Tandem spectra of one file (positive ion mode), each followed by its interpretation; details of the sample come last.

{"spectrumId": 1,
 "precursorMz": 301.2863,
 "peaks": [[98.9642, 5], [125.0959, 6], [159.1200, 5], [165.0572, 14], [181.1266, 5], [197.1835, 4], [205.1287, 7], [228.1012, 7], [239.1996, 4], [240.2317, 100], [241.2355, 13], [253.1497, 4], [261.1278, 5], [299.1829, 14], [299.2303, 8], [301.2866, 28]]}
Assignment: Ion formula probably C17H37N2O2+. Confidence 0.51. RT 4.5 min.
Peak assignments: m/z 301.2866 C17H37N2O2+ (precursor); m/z 240.2317 C15H30NO+ (loss of C2H7NO); m/z 125.0959 C8H13O+
Possible structures for C17H36N2O2 [M+H]+ (probability): lauramidopropyl dimethylamine oxide, CCCCCCCCCCCC(=O)NCCC[N+](C)(C)[O-] 44%; other 56%

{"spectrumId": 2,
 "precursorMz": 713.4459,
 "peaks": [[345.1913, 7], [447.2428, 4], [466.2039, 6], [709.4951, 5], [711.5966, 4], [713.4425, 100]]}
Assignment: Ion C36H66NaO12+, likely [M+Na]+ of C36H66O12; structure open. This ion alone may not settle the call. Confidence 0.74. RT 6.7 min.
Peak assignments: m/z 713.4425 C36H66NaO12+ (precursor); m/z 447.2428 C18H39O12+

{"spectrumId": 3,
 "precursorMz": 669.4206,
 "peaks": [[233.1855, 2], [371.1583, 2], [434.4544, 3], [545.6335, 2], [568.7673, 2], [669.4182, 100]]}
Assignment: Composition C34H62NaO11+; not identified further. This ion alone may not settle the call. RT 6.8 min.

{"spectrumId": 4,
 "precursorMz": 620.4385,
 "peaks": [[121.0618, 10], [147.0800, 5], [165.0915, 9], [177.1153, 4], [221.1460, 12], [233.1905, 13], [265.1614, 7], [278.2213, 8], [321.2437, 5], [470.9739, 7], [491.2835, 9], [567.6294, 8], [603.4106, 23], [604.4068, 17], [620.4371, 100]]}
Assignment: Ion formula probably C32H62NO10+. This scan alone may not settle the call. Confidence 0.83. RT 6.8 min.
Peak assignments: m/z 620.4371 C32H62NO10+ (precursor); m/z 604.4068 C31H58NO10+ (loss of CH4); m/z 603.4106 C32H59O10+ (loss of NH3); m/z 491.2835 C24H43O10+; m/z 321.2437 C20H33O3+; m/z 265.1614 C19H21O+; m/z 233.1905 C16H25O+; m/z 165.0915 C10H13O2+; m/z 147.0800 C10H11O+

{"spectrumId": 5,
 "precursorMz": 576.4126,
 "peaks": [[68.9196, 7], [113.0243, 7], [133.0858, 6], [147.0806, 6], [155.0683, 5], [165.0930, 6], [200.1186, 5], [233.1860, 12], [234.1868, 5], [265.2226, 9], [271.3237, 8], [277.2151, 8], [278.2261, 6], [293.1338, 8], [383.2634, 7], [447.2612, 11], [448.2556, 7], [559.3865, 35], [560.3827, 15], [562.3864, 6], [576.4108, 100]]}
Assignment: Composition C30H58NO9+; not identified further. Likely class: Benzene and substituted derivatives. This scan alone may not settle the call. Confidence 0.98. RT 6.9 min.
Peak assignments: m/z 576.4108 C30H58NO9+ (precursor); m/z 560.3827 C29H54NO9+ (loss of CH4); m/z 559.3865 C30H55O9+ (loss of NH3); m/z 448.2556 C21H38NO9+; m/z 447.2612 C22H39O9+; m/z 383.2634 C18H39O8+; m/z 277.2151 C18H29O2+; m/z 165.0930 C10H13O2+; m/z 147.0806 C10H11O+; m/z 133.0858 C6H13O3+; m/z 113.0243 C5H5O3+

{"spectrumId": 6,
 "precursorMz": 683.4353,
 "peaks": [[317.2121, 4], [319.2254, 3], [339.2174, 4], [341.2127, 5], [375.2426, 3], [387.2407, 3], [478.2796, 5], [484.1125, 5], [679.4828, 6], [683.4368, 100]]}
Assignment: Ion formula probably C35H64NaO11+. This ion alone may not settle the call. Confidence 0.62. RT 7.5 min.
Peak assignments: m/z 683.4368 C35H64NaO11+ (precursor); m/z 387.2407 C20H35O7+

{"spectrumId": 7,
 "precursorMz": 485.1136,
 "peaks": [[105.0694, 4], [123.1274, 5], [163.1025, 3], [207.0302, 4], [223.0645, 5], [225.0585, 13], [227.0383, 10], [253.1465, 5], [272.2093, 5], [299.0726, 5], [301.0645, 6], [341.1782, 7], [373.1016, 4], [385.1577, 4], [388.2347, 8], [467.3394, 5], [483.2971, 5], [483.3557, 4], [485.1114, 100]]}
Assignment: Ion formula probably C23H21F3N2NaO3S+. This ion alone may not settle the call. Confidence 0.57. RT 8.9 min.

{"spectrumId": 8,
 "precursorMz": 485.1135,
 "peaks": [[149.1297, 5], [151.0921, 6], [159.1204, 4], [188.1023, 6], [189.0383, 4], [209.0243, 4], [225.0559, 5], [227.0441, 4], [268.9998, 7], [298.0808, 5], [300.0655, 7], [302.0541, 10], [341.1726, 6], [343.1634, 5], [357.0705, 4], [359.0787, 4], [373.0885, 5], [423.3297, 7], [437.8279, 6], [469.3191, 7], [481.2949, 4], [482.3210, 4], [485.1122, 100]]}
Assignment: Ion formula probably C23H21F3N2NaO3S+. This ion alone may not settle the call. Confidence 0.53. RT 8.9 min.
Peak assignments: m/z 485.1122 C23H21F3N2NaO3S+ (precursor); m/z 343.1634 C20H21F2N2O+

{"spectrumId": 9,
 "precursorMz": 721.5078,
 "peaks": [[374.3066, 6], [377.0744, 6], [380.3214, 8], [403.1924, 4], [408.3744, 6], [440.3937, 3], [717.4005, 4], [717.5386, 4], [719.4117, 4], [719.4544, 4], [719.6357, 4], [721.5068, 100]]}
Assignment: Ion formula probably C38H74O10P+. This scan alone may not settle the call. RT 9.0 min.

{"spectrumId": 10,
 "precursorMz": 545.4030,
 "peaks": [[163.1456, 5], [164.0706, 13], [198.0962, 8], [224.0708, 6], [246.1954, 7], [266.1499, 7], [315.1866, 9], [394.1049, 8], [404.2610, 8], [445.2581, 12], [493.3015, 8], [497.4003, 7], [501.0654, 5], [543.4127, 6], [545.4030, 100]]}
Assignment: Ion formula probably C28H58NaO8+. This ion alone may not settle the call. RT 9.1 min.

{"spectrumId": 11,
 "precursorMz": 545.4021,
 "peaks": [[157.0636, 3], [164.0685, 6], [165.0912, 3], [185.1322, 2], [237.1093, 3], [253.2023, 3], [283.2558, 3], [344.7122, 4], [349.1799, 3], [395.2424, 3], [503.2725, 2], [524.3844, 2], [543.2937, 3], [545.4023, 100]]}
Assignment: Ion formula probably C28H58NaO8+. This ion alone may not settle the call. RT 9.1 min.

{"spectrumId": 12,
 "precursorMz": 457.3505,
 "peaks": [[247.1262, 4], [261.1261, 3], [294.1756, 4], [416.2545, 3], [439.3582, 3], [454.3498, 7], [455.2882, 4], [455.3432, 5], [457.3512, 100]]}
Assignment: Ion formula probably C24H50NaO6+. This ion alone may not settle the call. RT 9.2 min.

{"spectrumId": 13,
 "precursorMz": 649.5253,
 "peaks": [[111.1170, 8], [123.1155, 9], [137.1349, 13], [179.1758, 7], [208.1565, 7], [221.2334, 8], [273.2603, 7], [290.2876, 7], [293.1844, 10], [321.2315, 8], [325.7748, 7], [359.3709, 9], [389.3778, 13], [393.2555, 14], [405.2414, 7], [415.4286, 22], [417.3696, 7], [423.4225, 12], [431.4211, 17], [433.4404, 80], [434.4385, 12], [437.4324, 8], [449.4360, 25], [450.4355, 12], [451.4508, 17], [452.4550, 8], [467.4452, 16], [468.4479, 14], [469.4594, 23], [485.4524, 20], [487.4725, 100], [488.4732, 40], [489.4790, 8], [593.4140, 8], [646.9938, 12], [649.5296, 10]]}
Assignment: Ion C36H73O9+, likely [M+H]+ of C36H72O9; structure open. Some main peaks are unassigned, so the spectrum may be mixed. RT 9.2 min.

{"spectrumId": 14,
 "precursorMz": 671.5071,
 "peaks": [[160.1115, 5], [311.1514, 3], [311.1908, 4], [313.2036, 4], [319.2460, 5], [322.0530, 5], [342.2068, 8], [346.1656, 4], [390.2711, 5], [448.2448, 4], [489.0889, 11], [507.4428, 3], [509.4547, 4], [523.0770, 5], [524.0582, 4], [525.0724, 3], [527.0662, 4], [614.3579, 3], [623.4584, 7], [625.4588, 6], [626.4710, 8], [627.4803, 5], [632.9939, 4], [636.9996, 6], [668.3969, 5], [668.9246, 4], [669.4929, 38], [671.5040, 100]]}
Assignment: Composition C36H72NaO9+; not identified further. This ion alone may not settle the call. RT 9.2 min.

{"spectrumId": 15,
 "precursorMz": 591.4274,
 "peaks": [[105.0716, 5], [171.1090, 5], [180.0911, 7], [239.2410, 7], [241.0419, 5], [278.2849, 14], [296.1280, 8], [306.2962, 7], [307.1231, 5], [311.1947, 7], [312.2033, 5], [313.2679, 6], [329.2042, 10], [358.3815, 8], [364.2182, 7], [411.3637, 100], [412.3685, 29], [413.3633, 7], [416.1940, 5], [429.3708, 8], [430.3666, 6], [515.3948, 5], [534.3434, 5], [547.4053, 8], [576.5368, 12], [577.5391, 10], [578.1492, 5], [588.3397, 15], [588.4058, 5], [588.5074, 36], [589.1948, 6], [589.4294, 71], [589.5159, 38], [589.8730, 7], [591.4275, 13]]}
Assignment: Ion formula probably C35H59O7+. This scan alone may not settle the call. Some main peaks are unassigned, so the spectrum may be mixed. RT 9.2 min.

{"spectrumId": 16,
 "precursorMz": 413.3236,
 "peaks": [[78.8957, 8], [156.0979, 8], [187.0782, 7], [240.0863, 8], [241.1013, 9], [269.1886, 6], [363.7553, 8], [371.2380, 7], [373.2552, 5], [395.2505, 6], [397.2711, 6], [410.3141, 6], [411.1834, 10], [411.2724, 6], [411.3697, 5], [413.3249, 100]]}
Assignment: Ion formula probably C22H46NaO5+. This ion alone may not settle the call. RT 9.2 min.

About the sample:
Organism or sample type: Cyanobacteria
Instrument: maXis
Study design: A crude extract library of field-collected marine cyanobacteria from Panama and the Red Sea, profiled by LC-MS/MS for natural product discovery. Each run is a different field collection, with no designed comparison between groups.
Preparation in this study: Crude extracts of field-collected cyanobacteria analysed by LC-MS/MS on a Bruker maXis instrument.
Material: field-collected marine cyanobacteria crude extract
Method: maXis LC-MS/MS
Dataset: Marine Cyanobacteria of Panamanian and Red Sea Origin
Keywords: cyanobacteria
Repository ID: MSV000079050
